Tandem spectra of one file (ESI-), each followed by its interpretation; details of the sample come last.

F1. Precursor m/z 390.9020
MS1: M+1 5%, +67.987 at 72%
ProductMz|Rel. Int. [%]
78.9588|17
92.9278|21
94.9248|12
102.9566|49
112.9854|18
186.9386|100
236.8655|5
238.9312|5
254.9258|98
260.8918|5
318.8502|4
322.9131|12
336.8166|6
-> Likely inorganic or metal-containing ion. RT 0.9 min. Energy setting: 35.

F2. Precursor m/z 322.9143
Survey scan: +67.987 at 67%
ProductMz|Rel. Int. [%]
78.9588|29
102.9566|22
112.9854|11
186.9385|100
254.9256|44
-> Likely inorganic or metal-containing ion. RT 0.9 min. Energy setting: 35.

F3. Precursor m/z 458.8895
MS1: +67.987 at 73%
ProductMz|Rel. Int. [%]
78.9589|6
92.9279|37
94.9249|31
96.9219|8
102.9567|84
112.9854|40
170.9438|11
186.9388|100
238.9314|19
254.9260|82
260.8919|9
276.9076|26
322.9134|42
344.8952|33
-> Likely inorganic or metal-containing ion. RT 0.9 min. Energy setting: 35.

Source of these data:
Source: Homo sapiens
Acquired on: Thermo Orbitrap Fusion Lumos Tribrid
Preparation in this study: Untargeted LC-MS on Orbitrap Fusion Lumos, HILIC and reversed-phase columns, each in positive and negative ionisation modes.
Material: pre-infusion CD19 CAR-T cells
Method: reversed-phase negative mode
Clinical group: leukemia
Sample: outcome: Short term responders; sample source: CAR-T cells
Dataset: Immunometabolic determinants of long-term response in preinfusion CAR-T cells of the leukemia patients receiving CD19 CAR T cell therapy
